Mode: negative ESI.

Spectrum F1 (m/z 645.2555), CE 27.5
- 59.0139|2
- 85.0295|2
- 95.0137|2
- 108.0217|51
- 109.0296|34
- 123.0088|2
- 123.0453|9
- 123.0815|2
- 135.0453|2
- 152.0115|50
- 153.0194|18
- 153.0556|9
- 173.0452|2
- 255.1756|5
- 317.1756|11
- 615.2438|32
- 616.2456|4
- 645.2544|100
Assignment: Fragments with one fitting formula: 123.0453 C7H7O2-, 109.0296 C6H5O2-. No confident formula. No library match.

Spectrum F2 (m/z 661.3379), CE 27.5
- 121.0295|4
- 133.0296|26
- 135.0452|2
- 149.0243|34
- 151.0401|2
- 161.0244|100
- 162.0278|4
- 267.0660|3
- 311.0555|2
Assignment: No confident formula. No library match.

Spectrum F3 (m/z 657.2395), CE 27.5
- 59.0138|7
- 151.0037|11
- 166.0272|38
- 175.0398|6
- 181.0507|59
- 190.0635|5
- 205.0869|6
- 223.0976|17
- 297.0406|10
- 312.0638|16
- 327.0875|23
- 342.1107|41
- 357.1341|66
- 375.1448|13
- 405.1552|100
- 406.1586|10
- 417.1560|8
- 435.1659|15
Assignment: Ion C30H41O16-, likely [M+CH3COO]- of C28H38O14; structure open.

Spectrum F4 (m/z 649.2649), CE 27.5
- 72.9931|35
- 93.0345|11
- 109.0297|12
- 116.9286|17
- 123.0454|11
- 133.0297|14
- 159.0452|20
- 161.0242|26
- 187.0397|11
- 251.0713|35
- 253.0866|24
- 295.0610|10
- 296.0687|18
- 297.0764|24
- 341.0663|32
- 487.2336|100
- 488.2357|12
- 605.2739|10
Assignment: Fragments with one fitting formula: 123.0454 C7H7O2-, 109.0297 C6H5O2-, 93.0345 C6H5O-, 72.9931 C2HO3-. No confident formula. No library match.

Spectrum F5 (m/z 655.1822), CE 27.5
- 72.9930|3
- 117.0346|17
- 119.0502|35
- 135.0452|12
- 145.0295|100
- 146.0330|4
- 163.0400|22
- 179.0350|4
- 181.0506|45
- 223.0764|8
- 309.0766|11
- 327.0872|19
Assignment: Ion C36H31O12-, likely [M-H]- of C36H32O12; structure open.
Ranked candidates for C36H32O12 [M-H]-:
  O=C(O)C(Cc1ccc(O)cc1)OC(=O)C1C(c2ccc(O)cc2)C(C(=O)OC(Cc2ccc(O)cc2)C(=O)O)C1c1ccc(O)cc1 (in silico) 19%
  none of these 81%
Peak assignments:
  117.0346: C8H5O-
  119.0502: C8H7O-
  135.0452: C8H7O2-
  145.0295: C9H5O2-
  163.0400: C9H7O3-
  181.0506: C9H9O4-
  223.0764: C15H11O2-

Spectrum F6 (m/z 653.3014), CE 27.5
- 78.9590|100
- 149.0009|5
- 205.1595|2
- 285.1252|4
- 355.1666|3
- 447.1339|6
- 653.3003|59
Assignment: Ion formula probably C33H51O9P2-.
Peak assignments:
  78.9590: O3P-
  149.0009: C4H6O4P-
  653.3003: precursor

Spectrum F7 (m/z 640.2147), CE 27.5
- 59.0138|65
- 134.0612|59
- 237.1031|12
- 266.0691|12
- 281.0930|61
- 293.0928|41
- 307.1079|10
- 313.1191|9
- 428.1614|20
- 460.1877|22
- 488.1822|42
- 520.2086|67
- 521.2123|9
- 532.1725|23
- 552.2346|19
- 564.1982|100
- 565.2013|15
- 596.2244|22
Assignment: Fragments with one fitting formula: 134.0612 C8H8NO-, 59.0138 C2H3O2-. No confident formula. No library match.

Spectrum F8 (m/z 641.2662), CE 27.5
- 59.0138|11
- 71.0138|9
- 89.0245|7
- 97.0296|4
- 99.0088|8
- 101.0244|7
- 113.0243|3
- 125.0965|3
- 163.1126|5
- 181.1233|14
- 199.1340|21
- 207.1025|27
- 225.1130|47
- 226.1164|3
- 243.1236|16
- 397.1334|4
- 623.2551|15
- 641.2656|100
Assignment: Ion C27H45O17-, likely [M-H]- of C27H46O17; structure open.
Peak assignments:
  59.0138: C2H3O2-
  71.0138: C3H3O2-
  89.0245: C3H5O3-
  97.0296: C5H5O2-
  99.0088: C4H3O3-
  101.0244: C4H5O3-
  113.0243: C5H5O3-
  163.1126: C11H15O-
  181.1233: C11H17O2-
  199.1340: C11H19O3-
  207.1025: C12H15O3-
  641.2656: precursor

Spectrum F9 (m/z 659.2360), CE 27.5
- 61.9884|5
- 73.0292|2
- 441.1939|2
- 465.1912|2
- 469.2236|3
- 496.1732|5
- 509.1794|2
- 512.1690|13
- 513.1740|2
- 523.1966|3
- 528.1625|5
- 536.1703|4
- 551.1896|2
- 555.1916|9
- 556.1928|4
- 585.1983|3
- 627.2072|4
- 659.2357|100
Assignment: No confident formula. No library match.

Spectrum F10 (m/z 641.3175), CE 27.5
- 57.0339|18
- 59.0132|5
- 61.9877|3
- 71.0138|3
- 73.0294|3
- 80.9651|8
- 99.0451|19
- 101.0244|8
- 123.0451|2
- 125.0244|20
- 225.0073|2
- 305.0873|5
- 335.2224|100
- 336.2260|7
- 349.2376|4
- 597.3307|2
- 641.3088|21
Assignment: Ion C32H49O13-, likely [M-H]- of C32H50O13; structure open.

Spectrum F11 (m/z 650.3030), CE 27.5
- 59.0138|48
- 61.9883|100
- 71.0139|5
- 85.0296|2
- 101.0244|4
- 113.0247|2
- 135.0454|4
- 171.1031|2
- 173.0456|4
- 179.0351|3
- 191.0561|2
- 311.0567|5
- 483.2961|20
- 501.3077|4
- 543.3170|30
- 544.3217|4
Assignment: Fragments with one fitting formula: 71.0139 C3H3O2-, 59.0138 C2H3O2-. No confident formula. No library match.

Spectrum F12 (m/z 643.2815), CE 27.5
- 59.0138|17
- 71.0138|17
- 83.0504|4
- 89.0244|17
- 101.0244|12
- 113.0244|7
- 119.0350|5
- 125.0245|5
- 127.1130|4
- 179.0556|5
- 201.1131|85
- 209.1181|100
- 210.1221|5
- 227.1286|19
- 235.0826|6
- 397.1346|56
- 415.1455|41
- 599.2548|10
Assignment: Fragments with one fitting formula: 113.0244 C5H5O3-, 101.0244 C4H5O3-, 89.0244 C3H5O3-, 71.0138 C3H3O2-, 59.0138 C2H3O2-. Candidate ion formulas, none certain: C32H43N4O8S- (97% of fragment height). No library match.

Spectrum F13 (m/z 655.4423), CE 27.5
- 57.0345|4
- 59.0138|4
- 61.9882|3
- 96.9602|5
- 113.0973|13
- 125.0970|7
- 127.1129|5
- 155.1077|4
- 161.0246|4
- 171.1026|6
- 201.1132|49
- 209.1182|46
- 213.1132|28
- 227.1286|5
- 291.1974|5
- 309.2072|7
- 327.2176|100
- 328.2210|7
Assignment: The ion is C36H63O10-.
Peak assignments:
  57.0345: C3H5O-
  113.0973: C7H13O-
  125.0970: C8H13O-
  127.1129: C8H15O-
  161.0246: C9H5O3-
  171.1026: C9H15O3-
  201.1132: C10H17O4-
  209.1182: C12H17O3-
  213.1132: C11H17O4-
  291.1974: C18H27O3-

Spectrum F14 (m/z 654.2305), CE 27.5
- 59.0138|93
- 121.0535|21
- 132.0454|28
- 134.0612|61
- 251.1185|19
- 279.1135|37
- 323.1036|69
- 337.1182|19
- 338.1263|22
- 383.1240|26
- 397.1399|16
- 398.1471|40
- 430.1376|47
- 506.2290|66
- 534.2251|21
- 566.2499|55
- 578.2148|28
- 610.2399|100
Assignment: Fragments with one fitting formula: 134.0612 C8H8NO-, 59.0138 C2H3O2-. No confident formula. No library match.

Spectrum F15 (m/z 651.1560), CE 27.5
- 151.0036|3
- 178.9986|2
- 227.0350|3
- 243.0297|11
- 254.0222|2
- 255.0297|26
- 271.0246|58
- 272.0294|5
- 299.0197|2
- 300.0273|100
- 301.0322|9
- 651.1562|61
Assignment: Ion C29H31O17-, likely [M-H]- of C29H32O17; structure open.

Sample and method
Organism listed for the study: Canna indica
MS platform: Q Exactive
Data set: Reference metabolome of Canna indica, several tissues, redundant spectra removed
